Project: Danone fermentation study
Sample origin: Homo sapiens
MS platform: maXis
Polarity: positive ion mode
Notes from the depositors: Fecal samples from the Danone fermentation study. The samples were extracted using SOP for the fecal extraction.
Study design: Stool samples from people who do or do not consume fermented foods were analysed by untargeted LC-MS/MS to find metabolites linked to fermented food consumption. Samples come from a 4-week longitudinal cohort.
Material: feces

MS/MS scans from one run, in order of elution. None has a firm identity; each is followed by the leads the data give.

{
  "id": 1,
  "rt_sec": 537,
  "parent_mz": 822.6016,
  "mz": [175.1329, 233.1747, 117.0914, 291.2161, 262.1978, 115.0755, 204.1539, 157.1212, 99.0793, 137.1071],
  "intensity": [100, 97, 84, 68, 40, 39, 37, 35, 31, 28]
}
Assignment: Small ions: 137.1071 C8H13N2+, 117.0914 C6H13O2+, 115.0755 C6H11O2+.

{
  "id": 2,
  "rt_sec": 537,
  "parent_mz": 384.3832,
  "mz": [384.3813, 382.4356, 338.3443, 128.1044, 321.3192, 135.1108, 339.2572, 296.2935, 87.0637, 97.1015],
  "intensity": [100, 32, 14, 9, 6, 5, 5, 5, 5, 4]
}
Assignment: Ion formula probably C24H50NO2+.

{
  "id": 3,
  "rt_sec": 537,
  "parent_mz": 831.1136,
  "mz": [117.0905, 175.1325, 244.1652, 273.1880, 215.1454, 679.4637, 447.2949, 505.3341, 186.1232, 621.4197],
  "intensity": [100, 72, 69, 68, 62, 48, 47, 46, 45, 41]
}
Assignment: No confident match or formula.

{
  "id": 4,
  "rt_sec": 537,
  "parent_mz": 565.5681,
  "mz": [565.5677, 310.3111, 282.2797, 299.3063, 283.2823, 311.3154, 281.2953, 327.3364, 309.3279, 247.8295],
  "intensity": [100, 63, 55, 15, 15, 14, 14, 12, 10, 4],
  "annotation": ["C36H73N2O2+ precursor", "C20H40NO+", "C18H36NO+", "C18H39N2O+", "", "", "C18H37N2+", "C20H43N2O+", "", ""]
}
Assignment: [M+H]+ of C36H72N2O2; probably N-[2-(hexadecanoylamino)ethyl]octadecanamide, CCCCCCCCCCCCCCCCCC(=O)NCCNC(=O)CCCCCCCCCCCCCCC or a near isomer. Estimated probability 0.72.
Candidates for C36H72N2O2 [M+H]+, with the chance of each: N-[2-(hexadecanoylamino)ethyl]octadecanamide, CCCCCCCCCCCCCCCCCC(=O)NCCNC(=O)CCCCCCCCCCCCCCC 72% | not listed 28%

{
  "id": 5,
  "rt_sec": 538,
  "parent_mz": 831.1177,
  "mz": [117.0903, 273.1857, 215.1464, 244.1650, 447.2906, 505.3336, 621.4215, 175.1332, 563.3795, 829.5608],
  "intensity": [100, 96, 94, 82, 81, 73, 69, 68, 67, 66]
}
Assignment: Unassigned.

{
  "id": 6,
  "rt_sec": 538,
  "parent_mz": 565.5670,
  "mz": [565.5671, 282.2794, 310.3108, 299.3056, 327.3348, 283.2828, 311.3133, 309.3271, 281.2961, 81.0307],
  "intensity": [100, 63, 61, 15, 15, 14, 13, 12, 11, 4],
  "annotation": ["C36H73N2O2+ precursor", "C18H36NO+", "C20H40NO+", "C18H39N2O+", "", "", "", "C20H41N2+", "", ""]
}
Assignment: [M+H]+ of C36H72N2O2; probably N-[2-(hexadecanoylamino)ethyl]octadecanamide, CCCCCCCCCCCCCCCCCC(=O)NCCNC(=O)CCCCCCCCCCCCCCC or a near isomer. Likely class: Fatty Acyls. This scan alone may not settle the call. Estimated probability 0.71.
Candidates for C36H72N2O2 [M+H]+, with the chance of each: N-[2-(hexadecanoylamino)ethyl]octadecanamide, CCCCCCCCCCCCCCCCCC(=O)NCCNC(=O)CCCCCCCCCCCCCCC 71% | not listed 29%

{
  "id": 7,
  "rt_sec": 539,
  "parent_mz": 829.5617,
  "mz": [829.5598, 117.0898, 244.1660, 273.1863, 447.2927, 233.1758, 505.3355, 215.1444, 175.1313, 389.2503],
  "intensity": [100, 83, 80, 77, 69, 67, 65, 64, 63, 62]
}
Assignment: Not annotated.

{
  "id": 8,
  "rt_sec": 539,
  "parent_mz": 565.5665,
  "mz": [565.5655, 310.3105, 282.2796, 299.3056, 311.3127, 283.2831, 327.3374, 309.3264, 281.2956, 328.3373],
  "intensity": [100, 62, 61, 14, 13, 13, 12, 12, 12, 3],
  "annotation": ["C36H73N2O2+ precursor", "C20H40NO+", "C18H36NO+", "C18H39N2O+", "", "", "C20H43N2O+", "C20H41N2+", "C18H37N2+", ""]
}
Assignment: [M+H]+ of C36H72N2O2; probably N-[2-(hexadecanoylamino)ethyl]octadecanamide, CCCCCCCCCCCCCCCCCC(=O)NCCNC(=O)CCCCCCCCCCCCCCC or a near isomer. Likely class: Fatty Acyls. Estimated probability 0.73.
Candidates for C36H72N2O2 [M+H]+, with the chance of each: N-[2-(hexadecanoylamino)ethyl]octadecanamide, CCCCCCCCCCCCCCCCCC(=O)NCCNC(=O)CCCCCCCCCCCCCCC 73% | not listed 27%

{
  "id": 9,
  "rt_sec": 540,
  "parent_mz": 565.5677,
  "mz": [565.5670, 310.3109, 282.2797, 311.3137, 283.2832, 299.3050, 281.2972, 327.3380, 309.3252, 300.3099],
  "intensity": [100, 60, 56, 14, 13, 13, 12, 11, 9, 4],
  "annotation": ["C36H73N2O2+ precursor", "C20H40NO+", "C18H36NO+", "", "", "C18H39N2O+", "", "C20H43N2O+", "C20H41N2+", ""]
}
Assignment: [M+H]+ of C36H72N2O2; probably N-[2-(hexadecanoylamino)ethyl]octadecanamide, CCCCCCCCCCCCCCCCCC(=O)NCCNC(=O)CCCCCCCCCCCCCCC or a near isomer. Likely class: Fatty Acyls. Estimated probability 0.73.
Candidates for C36H72N2O2 [M+H]+, with the chance of each: N-[2-(hexadecanoylamino)ethyl]octadecanamide, CCCCCCCCCCCCCCCCCC(=O)NCCNC(=O)CCCCCCCCCCCCCCC 73% | not listed 27%

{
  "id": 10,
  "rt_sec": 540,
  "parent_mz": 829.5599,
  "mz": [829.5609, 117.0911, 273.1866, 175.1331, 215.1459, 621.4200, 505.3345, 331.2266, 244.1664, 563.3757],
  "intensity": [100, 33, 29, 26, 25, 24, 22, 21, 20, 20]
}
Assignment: Small ions: 117.0911 C6H13O2+.

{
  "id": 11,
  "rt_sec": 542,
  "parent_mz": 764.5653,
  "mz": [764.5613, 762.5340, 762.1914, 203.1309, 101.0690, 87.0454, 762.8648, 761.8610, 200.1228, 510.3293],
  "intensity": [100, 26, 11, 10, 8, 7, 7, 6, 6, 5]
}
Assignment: The ion is C42H79NNaO9+. This ion alone may not settle the call.

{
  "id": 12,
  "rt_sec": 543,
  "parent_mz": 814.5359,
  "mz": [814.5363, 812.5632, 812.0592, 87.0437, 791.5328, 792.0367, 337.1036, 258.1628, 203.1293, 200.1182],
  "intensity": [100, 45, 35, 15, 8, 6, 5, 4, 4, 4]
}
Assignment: Small ions: 87.0437 C4H7O2+.

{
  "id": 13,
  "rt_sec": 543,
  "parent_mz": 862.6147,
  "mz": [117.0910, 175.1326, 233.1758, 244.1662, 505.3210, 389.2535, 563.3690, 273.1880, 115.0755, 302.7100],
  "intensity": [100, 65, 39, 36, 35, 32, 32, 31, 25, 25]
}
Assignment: Small ions: 117.0910 C6H13O2+, 115.0755 C6H11O2+.

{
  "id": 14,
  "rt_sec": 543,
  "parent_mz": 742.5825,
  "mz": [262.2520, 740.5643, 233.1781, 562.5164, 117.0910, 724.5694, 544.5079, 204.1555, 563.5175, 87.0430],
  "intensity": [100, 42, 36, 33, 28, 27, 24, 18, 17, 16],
  "annotation": ["C18H32N+", "", "", "C36H68NO3+", "C6H13O2+", "C42H78NO8+ loss of H2O", "C36H66NO2+", "", "C40H67O+", "C4H7O2+"]
}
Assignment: Probably HexCer 36:2;O3, C42H79NO9, as [M+H]+. Estimated probability 0.75.

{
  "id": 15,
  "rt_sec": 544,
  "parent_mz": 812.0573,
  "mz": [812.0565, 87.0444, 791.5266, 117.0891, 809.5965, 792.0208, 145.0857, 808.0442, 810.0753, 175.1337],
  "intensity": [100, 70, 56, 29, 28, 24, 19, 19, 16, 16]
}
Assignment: Small ions: 145.0857 C7H13O3+, 87.0444 C4H7O2+.

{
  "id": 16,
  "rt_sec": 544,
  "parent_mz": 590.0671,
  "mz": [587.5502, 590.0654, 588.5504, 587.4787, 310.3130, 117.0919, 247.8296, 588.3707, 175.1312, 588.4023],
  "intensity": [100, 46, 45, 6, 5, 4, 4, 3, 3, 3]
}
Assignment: Likely inorganic or metal-containing ion. This scan alone may not settle the call. Estimated probability 0.78.

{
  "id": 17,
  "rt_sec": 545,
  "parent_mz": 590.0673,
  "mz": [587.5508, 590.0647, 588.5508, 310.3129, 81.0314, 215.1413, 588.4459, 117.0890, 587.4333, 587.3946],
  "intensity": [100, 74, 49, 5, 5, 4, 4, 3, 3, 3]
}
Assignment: Likely inorganic or metal-containing ion. This scan alone may not settle the call. Estimated probability 0.78.

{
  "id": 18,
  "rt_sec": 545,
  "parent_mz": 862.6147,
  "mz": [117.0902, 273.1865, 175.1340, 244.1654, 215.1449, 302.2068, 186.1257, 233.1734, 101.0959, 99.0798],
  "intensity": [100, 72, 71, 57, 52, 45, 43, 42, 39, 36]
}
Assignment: Small ions: 101.0959 C6H13O+.

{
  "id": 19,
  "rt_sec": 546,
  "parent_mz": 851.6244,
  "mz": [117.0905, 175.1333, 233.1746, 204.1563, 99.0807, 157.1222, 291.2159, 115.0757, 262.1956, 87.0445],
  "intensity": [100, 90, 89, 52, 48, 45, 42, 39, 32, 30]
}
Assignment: Small ions: 157.1222 C9H17O2+, 115.0757 C6H11O2+, 99.0807 C6H11O+, 87.0445 C4H7O2+.

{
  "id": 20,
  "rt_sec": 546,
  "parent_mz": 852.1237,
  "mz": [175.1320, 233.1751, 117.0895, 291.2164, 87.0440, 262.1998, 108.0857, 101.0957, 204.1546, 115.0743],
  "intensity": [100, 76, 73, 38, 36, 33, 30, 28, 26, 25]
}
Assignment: Small ions: 101.0957 C6H13O+, 87.0440 C4H7O2+.

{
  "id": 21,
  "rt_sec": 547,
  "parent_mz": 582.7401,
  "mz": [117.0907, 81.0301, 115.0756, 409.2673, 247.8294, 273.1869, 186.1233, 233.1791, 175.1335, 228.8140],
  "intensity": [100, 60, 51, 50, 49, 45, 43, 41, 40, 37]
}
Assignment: Small ions: 117.0907 C6H13O2+, 115.0756 C6H11O2+.

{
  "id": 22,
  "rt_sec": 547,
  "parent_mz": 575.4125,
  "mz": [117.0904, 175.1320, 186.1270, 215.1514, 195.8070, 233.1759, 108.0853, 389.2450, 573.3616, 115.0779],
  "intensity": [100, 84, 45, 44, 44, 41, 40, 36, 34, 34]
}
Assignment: Unknown.

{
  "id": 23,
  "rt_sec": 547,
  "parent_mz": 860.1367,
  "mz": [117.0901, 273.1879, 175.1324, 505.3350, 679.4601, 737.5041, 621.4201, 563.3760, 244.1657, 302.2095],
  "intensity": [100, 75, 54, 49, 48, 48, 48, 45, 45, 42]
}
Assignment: No confident match or formula.

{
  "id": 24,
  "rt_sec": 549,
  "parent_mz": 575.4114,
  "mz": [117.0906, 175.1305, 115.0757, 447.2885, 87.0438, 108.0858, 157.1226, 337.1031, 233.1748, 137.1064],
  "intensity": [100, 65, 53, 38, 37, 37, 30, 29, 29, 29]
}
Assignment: Small ions: 157.1226 C9H17O2+, 117.0906 C6H13O2+, 115.0757 C6H11O2+, 87.0438 C4H7O2+.

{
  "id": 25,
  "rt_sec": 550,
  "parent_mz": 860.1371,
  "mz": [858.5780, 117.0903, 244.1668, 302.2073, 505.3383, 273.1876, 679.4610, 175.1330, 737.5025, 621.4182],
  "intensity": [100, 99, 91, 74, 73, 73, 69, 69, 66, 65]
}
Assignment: Unknown.

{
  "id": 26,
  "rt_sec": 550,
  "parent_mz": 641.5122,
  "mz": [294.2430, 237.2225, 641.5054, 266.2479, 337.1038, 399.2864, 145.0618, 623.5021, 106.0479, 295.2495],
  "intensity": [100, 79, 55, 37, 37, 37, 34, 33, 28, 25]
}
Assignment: Ion C36H69N2O7+, likely [M+H]+ of C36H68N2O7; structure open.

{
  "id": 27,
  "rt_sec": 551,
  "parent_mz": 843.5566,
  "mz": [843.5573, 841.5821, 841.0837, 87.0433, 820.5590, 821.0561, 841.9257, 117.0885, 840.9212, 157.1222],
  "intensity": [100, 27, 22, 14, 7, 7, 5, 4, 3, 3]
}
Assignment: Small ions: 157.1222 C9H17O2+, 87.0433 C4H7O2+.

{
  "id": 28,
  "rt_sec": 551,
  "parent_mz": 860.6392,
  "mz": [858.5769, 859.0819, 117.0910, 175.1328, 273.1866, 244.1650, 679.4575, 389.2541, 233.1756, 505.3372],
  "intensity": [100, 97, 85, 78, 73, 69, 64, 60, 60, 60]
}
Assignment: Small ions: 117.0910 C6H13O2+.

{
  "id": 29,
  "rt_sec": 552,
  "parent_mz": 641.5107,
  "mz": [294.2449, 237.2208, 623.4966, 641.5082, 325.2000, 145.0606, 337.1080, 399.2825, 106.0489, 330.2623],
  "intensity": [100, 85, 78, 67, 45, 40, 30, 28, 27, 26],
  "annotation": ["", "C16H29O+", "C36H67N2O6+ loss of H2O", "C36H69N2O7+ precursor", "C18H29O5+", "C5H9N2O3+", "", "", "C3H8NO3+", "C18H36NO4+"]
}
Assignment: The ion is C36H69N2O7+. Estimated probability 1.00.

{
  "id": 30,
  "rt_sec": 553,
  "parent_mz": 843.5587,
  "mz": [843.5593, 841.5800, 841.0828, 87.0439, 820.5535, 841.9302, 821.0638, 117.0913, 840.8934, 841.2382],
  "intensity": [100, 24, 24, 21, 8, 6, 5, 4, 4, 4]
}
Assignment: Small ions: 117.0913 C6H13O2+, 87.0439 C4H7O2+.

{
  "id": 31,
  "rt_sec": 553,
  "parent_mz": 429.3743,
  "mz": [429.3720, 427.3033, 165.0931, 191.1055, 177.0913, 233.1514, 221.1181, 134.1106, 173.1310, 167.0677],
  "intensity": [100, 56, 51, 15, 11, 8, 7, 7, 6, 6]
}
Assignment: The ion is C29H49O2+. This scan alone may not settle the call.

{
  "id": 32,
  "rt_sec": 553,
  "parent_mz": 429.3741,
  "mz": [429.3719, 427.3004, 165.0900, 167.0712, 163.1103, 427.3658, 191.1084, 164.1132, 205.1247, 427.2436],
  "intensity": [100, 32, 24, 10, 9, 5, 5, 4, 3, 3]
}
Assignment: The ion is C29H49O2+. This scan alone may not settle the call.

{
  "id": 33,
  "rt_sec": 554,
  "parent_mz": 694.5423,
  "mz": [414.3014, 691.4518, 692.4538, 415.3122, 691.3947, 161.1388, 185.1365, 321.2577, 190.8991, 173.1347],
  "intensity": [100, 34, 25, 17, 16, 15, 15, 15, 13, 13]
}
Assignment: Ion formula probably C44H72NO5+. This scan alone may not settle the call.

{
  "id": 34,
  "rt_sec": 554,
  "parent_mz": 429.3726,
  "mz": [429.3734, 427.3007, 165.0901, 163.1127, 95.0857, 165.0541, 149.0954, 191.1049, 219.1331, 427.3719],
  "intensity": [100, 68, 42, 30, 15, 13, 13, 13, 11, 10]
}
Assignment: Ion formula probably C29H49O2+.
